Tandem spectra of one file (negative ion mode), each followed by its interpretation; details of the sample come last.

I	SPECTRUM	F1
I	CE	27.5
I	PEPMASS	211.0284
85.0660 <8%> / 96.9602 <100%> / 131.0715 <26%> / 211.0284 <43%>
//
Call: Reads as inorganic or metal-containing ion.

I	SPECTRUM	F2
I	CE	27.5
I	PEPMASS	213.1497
97.9542 <1%> / 183.1390 <20%> = C11H19O2- / 184.1424 <1%> / 195.1391 <20%> = C12H19O2- / 196.1422 <1%> / 210.1627 <1%> / 213.1496 <100%> = C12H21O3- (precursor)
//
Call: Ion C12H21O3-, likely [M-H]- of C12H22O3; structure open.

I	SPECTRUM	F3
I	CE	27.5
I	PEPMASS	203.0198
69.0346 <76%> = C4H5O- / 71.0138 <56%> = C3H3O2- / 79.0190 <16%> = C5H3O- / 85.0296 <10%> = C4H5O2- / 87.0088 <16%> = C3H3O3- / 95.0138 <10%> = C5H3O2- / 97.0296 <100%> = C5H5O2- / 115.0037 <10%> = C4H3O4- / 141.0196 <22%> = C6H5O4- / 203.0198 <97%> = C7H7O7- (precursor)
//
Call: [M-H]- of C7H8O7; best candidate, uncertain: Daucic acid, O=C(O)C1=CC(O)C(O)C(C(=O)O)O1.
Chance of each structure for C7H8O7 [M-H]-: Daucic acid, O=C(O)C1=CC(O)C(O)C(C(=O)O)O1 0.62; O=C(O)CC(O)C1OC(=O)C(O)=C1O 0.04; not listed 0.34

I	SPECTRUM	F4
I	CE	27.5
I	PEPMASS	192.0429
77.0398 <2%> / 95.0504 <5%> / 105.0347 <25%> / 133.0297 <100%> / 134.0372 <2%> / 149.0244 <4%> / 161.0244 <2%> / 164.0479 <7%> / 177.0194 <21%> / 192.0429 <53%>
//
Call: Formula candidates: C6H11NO4P- 0.32.

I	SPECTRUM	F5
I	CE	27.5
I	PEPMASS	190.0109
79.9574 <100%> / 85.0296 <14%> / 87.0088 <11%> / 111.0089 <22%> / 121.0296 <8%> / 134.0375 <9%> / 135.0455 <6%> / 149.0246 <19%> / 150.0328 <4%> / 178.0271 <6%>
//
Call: Small ions: 111.0089 C5H3O3-, 87.0088 C3H3O3-.

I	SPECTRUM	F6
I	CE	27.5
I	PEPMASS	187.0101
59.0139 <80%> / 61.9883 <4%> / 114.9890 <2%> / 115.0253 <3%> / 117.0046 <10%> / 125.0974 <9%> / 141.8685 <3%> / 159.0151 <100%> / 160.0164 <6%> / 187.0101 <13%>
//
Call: Neutral losses: CO to 159.0151.

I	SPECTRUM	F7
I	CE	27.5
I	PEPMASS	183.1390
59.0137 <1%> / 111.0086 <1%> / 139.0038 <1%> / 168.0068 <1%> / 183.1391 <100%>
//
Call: Ion formula C11H19O2-; adduct and structure open.

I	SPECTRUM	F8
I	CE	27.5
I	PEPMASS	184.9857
69.0346 <4%> / 78.9591 <100%> = O3P- / 95.0139 <3%> / 96.9697 <96%> = H2O4P- / 97.0297 <1%> / 115.9207 <2%> / 123.0089 <5%> / 141.0195 <3%> / 166.9745 <2%> / 184.9856 <8%> = C3H6O7P- (precursor)
//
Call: [M-H]- of C3H7O7P; best candidate, uncertain: 3-phosphoglyceric acid, O=C(O)C(O)COP(=O)(O)O.
Chance of each structure for C3H7O7P [M-H]-: 3-phosphoglyceric acid, O=C(O)C(O)COP(=O)(O)O 0.58; 2-phosphoglyceric acid, O=C(O)C(CO)OP(=O)(O)O 0.22; phosphono 2,3-dihydroxypropanoate, O=C(OP(=O)(O)O)C(O)CO 0.03; not listed 0.17

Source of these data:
Source given for the study: Syzygium hancei
Instrument: Q Exactive
Dataset: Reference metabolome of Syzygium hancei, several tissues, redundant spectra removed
